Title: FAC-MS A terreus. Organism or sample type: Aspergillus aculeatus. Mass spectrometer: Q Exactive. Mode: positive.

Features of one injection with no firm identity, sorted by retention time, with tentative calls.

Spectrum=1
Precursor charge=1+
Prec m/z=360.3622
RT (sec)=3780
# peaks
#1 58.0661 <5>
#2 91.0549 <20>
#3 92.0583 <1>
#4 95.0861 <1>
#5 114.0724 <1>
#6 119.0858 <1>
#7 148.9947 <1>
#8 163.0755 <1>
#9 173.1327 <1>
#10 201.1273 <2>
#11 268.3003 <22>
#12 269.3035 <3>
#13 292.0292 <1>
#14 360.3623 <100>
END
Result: Low-mass fragments fit 91.0549 C7H7+, 58.0661 C3H8N+.

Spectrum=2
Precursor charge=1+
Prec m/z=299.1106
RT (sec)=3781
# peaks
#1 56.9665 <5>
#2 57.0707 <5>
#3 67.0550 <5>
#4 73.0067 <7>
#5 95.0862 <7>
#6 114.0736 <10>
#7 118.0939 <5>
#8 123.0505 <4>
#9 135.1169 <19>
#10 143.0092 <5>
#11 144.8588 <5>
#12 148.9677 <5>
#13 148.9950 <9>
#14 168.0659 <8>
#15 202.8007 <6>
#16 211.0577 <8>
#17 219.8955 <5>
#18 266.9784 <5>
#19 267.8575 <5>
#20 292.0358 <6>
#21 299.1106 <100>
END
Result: Low-mass fragments fit 95.0862 C7H11+, 67.0550 C5H7+, 57.0707 C4H9+.

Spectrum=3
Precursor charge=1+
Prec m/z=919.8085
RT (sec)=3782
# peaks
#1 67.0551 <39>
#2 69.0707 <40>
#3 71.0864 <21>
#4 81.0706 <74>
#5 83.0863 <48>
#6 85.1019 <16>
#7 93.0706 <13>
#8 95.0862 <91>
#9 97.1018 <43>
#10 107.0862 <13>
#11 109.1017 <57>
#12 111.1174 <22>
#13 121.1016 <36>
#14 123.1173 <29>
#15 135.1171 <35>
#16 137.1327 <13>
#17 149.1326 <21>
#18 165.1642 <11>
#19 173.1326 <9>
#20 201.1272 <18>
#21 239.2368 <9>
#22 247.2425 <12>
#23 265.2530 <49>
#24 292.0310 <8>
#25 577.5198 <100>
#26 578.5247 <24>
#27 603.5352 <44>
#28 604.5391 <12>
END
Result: Low-mass fragments fit 173.1326 C13H17+, 165.1642 C12H21+, 137.1327 C10H17+, 123.1173 C9H15+, 121.1016 C9H13+, 111.1174 C8H15+, 109.1017 C8H13+, 107.0862 C8H11+, 97.1018 C7H13+, 95.0862 C7H11+, 93.0706 C7H9+, 85.1019 C6H13+, 83.0863 C6H11+, 81.0706 C6H9+, 71.0864 C5H11+, 69.0707 C5H9+, 67.0551 C5H7+.

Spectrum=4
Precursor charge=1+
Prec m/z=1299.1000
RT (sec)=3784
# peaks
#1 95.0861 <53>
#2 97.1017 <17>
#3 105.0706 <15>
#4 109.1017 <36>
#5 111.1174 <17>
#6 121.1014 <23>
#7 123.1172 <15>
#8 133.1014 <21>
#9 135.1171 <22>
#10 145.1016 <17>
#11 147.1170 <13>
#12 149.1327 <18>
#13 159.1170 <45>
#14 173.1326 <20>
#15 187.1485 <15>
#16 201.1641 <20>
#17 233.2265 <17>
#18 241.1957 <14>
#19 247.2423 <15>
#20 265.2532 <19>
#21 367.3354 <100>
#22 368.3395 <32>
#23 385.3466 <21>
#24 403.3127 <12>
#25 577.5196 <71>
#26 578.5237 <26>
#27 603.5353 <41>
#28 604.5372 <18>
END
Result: Low-mass fragments fit 173.1326 C13H17+, 159.1170 C12H15+, 147.1170 C11H15+, 145.1016 C11H13+, 133.1014 C10H13+, 123.1172 C9H15+, 121.1014 C9H13+, 111.1174 C8H15+, 109.1017 C8H13+, 105.0706 C8H9+, 97.1017 C7H13+, 95.0861 C7H11+.

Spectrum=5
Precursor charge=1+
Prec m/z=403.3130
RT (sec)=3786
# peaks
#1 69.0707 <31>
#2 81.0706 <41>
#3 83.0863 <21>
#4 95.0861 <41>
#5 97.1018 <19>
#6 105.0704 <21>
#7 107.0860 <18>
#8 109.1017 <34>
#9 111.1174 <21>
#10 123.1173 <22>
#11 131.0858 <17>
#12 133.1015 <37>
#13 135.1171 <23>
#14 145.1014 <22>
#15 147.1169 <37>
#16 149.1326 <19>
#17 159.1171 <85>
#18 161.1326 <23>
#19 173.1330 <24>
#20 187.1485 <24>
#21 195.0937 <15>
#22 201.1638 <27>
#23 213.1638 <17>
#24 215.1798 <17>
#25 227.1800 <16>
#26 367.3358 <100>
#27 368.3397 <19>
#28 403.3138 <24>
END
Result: Low-mass fragments fit 173.1330 C13H17+, 161.1326 C12H17+, 159.1171 C12H15+, 147.1169 C11H15+, 145.1014 C11H13+, 133.1015 C10H13+, 131.0858 C10H11+, 123.1173 C9H15+, 111.1174 C8H15+, 109.1017 C8H13+, 107.0860 C8H11+, 105.0704 C8H9+, 97.1018 C7H13+, 95.0861 C7H11+, 83.0863 C6H11+, 81.0706 C6H9+, 69.0707 C5H9+.

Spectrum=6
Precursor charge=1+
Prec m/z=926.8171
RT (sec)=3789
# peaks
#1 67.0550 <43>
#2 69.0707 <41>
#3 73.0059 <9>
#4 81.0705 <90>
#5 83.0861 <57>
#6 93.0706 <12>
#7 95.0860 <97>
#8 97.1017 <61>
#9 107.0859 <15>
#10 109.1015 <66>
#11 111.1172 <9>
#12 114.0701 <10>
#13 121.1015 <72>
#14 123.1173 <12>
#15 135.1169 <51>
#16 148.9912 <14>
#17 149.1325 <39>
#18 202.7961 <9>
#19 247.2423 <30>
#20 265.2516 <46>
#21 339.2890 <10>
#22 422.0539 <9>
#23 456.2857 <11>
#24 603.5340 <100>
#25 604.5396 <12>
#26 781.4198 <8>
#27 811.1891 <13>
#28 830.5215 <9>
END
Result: Low-mass fragments fit 123.1173 C9H15+, 121.1015 C9H13+, 111.1172 C8H15+, 109.1015 C8H13+, 107.0859 C8H11+, 97.1017 C7H13+, 95.0860 C7H11+, 93.0706 C7H9+, 83.0861 C6H11+, 81.0705 C6H9+, 69.0707 C5H9+, 67.0550 C5H7+. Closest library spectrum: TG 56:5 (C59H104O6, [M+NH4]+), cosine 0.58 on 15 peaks; too weak to name it.

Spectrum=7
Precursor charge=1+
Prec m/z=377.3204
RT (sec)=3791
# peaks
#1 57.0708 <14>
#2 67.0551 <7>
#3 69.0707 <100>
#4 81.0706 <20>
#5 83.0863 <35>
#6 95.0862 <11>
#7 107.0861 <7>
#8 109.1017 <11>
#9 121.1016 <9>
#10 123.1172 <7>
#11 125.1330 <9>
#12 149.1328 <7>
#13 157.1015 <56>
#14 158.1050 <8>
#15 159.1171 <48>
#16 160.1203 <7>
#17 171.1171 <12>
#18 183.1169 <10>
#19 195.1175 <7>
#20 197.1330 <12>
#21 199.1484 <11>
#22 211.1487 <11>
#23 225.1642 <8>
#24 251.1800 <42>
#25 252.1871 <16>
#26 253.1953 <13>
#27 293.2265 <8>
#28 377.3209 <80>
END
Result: Low-mass fragments fit 171.1171 C13H15+, 159.1171 C12H15+, 157.1015 C12H13+, 125.1330 C9H17+, 123.1172 C9H15+, 121.1016 C9H13+, 109.1017 C8H13+, 107.0861 C8H11+, 95.0862 C7H11+, 83.0863 C6H11+, 81.0706 C6H9+, 69.0707 C5H9+, 67.0551 C5H7+, 57.0708 C4H9+.

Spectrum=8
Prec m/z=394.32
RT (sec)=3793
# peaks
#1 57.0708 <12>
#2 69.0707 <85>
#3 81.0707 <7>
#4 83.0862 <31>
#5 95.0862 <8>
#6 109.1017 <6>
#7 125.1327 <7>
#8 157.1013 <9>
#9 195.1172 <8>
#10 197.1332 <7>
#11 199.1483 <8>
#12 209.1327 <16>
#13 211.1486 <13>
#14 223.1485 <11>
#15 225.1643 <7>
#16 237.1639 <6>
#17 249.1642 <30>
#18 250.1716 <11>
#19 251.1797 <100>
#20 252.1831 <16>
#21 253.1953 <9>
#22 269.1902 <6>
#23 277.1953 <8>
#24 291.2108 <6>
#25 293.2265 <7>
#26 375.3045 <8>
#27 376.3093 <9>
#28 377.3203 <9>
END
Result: Low-mass fragments fit 157.1013 C12H13+, 125.1327 C9H17+, 109.1017 C8H13+, 95.0862 C7H11+, 83.0862 C6H11+, 81.0707 C6H9+, 69.0707 C5H9+, 57.0708 C4H9+.

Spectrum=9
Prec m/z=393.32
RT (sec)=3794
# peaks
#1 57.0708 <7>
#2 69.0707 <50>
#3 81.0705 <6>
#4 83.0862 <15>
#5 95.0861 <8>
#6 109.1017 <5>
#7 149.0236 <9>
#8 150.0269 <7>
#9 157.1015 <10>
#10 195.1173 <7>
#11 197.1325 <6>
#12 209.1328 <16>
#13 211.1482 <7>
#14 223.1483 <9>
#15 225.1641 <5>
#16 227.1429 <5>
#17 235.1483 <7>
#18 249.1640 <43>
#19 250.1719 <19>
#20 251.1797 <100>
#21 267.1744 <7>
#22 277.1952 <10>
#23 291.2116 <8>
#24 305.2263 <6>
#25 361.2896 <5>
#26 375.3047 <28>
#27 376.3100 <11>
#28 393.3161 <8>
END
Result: Low-mass fragments fit 157.1015 C12H13+, 95.0861 C7H11+, 83.0862 C6H11+, 81.0705 C6H9+, 69.0707 C5H9+, 57.0708 C4H9+.

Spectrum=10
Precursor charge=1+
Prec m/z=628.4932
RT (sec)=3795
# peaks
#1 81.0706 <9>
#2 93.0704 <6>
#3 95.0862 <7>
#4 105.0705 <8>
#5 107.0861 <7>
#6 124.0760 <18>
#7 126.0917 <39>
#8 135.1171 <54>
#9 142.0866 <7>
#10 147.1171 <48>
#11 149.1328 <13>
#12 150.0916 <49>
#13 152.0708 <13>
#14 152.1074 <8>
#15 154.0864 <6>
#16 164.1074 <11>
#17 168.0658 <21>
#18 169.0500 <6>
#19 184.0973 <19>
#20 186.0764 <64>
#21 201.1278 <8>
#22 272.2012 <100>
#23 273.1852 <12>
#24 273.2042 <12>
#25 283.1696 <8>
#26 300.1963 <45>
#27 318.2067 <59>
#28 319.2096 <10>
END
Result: Low-mass fragments fit 147.1171 C11H15+, 142.0866 C7H12NO2+, 126.0917 C7H12NO+, 124.0760 C7H10NO+, 107.0861 C8H11+, 105.0705 C8H9+, 95.0862 C7H11+, 93.0704 C7H9+, 81.0706 C6H9+.

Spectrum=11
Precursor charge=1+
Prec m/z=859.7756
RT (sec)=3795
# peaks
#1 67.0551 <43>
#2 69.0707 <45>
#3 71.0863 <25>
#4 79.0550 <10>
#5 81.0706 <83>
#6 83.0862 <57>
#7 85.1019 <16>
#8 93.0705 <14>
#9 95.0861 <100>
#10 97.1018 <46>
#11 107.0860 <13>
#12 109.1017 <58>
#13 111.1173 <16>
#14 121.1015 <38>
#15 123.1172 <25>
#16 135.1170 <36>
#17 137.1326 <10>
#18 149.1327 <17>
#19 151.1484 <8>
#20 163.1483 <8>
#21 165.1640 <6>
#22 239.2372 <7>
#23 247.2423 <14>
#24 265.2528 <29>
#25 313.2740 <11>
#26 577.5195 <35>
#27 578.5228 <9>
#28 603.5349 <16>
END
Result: Low-mass fragments fit 165.1640 C12H21+, 163.1483 C12H19+, 151.1484 C11H19+, 137.1326 C10H17+, 123.1172 C9H15+, 121.1015 C9H13+, 111.1173 C8H15+, 109.1017 C8H13+, 107.0860 C8H11+, 97.1018 C7H13+, 95.0861 C7H11+, 93.0705 C7H9+, 85.1019 C6H13+, 83.0862 C6H11+, 81.0706 C6H9+, 79.0550 C6H7+, 71.0863 C5H11+, 69.0707 C5H9+, 67.0551 C5H7+.

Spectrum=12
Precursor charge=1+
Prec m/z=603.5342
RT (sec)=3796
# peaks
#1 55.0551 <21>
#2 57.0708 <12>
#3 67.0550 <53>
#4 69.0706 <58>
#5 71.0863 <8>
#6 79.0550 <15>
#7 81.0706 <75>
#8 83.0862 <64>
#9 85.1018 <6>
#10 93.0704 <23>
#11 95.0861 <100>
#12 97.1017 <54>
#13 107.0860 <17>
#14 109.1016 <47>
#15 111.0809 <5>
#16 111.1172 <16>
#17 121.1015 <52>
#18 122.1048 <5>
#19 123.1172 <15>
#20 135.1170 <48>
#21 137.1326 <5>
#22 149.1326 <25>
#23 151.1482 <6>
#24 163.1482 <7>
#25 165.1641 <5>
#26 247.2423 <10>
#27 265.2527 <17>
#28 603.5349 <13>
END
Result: Low-mass fragments fit 165.1641 C12H21+, 163.1482 C12H19+, 151.1482 C11H19+, 137.1326 C10H17+, 123.1172 C9H15+, 121.1015 C9H13+, 111.1172 C8H15+, 111.0809 C7H11O+, 109.1016 C8H13+, 107.0860 C8H11+, 97.1017 C7H13+, 95.0861 C7H11+, 93.0704 C7H9+, 85.1018 C6H13+, 83.0862 C6H11+, 81.0706 C6H9+, 79.0550 C6H7+, 71.0863 C5H11+, 69.0706 C5H9+, 67.0550 C5H7+, 57.0708 C4H9+, 55.0551 C4H7+.

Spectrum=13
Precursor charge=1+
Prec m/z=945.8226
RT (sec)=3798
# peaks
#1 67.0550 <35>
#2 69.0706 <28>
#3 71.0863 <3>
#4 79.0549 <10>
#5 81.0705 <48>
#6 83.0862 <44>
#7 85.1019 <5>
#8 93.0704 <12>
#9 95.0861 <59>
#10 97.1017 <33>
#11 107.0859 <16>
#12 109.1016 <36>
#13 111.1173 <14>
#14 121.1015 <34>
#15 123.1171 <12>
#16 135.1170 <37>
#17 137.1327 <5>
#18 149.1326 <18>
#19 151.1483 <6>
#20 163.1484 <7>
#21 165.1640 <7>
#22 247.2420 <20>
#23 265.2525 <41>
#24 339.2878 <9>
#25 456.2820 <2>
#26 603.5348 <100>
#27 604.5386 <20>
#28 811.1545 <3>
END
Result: Low-mass fragments fit 165.1640 C12H21+, 163.1484 C12H19+, 151.1483 C11H19+, 123.1171 C9H15+, 121.1015 C9H13+, 111.1173 C8H15+, 109.1016 C8H13+, 107.0859 C8H11+, 97.1017 C7H13+, 95.0861 C7H11+, 93.0704 C7H9+, 83.0862 C6H11+, 81.0705 C6H9+, 79.0549 C6H7+, 69.0706 C5H9+, 67.0550 C5H7+.

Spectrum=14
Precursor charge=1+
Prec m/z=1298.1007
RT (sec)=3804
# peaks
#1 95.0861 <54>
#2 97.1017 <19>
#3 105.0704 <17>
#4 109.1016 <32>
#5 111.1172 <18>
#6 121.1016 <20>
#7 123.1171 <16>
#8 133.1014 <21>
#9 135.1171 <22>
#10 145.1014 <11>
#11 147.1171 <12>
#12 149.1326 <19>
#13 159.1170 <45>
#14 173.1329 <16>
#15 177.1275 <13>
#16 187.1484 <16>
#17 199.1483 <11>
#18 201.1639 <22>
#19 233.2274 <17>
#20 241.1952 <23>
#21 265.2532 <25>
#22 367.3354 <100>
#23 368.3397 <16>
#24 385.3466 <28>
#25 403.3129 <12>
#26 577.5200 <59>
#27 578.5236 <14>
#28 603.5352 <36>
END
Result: Low-mass fragments fit 173.1329 C13H17+, 159.1170 C12H15+, 147.1171 C11H15+, 145.1014 C11H13+, 133.1014 C10H13+, 123.1171 C9H15+, 121.1016 C9H13+, 111.1172 C8H15+, 109.1016 C8H13+, 105.0704 C8H9+, 97.1017 C7H13+, 95.0861 C7H11+.

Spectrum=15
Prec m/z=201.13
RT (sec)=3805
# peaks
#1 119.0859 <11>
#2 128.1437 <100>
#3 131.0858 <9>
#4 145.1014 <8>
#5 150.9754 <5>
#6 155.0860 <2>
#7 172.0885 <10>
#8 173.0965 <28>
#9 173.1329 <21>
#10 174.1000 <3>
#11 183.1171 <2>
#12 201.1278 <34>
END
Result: Low-mass fragments fit 128.1437 C8H18N+.

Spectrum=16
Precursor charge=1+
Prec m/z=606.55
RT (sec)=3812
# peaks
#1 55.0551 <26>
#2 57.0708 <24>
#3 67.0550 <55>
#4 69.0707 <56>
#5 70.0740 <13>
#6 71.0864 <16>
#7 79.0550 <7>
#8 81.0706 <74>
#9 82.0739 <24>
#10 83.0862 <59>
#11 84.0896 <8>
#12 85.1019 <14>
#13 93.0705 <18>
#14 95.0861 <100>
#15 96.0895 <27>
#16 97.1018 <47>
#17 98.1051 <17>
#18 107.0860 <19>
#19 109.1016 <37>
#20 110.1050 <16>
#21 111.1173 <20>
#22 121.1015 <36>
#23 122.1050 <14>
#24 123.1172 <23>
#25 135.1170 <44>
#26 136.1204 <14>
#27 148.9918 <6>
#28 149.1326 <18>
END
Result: Low-mass fragments fit 123.1172 C9H15+, 121.1015 C9H13+, 111.1173 C8H15+, 109.1016 C8H13+, 107.0860 C8H11+, 97.1018 C7H13+, 95.0861 C7H11+, 93.0705 C7H9+, 85.1019 C6H13+, 83.0862 C6H11+, 81.0706 C6H9+, 79.0550 C6H7+, 71.0864 C5H11+, 69.0707 C5H9+, 67.0550 C5H7+, 57.0708 C4H9+, 55.0551 C4H7+.

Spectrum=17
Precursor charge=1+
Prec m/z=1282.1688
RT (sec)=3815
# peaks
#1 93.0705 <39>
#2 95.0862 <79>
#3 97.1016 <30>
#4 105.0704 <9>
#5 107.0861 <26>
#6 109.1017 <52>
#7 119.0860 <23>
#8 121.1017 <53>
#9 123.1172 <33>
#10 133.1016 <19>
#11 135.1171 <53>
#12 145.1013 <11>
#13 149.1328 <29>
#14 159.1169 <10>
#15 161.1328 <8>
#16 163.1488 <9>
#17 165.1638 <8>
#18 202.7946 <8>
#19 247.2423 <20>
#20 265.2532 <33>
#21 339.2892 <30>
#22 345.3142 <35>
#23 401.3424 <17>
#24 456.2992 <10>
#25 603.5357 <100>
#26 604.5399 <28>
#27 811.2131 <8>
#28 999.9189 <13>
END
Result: Low-mass fragments fit 165.1638 C12H21+, 163.1488 C12H19+, 161.1328 C12H17+, 159.1169 C12H15+, 145.1013 C11H13+, 133.1016 C10H13+, 123.1172 C9H15+, 121.1017 C9H13+, 119.0860 C9H11+, 109.1017 C8H13+, 107.0861 C8H11+, 105.0704 C8H9+, 97.1016 C7H13+, 95.0862 C7H11+, 93.0705 C7H9+.

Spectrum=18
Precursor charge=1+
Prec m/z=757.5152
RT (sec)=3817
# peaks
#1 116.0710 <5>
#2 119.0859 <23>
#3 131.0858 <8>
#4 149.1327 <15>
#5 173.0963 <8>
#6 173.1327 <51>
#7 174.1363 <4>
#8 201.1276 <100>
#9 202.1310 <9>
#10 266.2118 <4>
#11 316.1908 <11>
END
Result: Low-mass fragments fit 173.1327 C13H17+, 131.0858 C10H11+, 119.0859 C9H11+, 116.0710 C5H10NO2+.

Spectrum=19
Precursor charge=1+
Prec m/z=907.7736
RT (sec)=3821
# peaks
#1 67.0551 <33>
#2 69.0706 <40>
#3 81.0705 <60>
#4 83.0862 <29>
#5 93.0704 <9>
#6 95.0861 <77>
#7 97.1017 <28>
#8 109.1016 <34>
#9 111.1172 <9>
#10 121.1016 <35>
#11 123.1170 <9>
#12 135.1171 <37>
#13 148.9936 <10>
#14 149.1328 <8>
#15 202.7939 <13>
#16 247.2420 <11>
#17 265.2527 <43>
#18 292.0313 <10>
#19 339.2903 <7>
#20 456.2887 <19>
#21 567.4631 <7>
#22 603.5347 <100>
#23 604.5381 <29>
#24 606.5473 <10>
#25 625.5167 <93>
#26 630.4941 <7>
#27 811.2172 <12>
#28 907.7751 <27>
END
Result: Low-mass fragments fit 123.1170 C9H15+, 121.1016 C9H13+, 111.1172 C8H15+, 109.1016 C8H13+, 97.1017 C7H13+, 95.0861 C7H11+, 93.0704 C7H9+, 83.0862 C6H11+, 81.0705 C6H9+, 69.0706 C5H9+, 67.0551 C5H7+. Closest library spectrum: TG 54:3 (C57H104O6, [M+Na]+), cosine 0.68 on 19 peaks; too weak to name it.
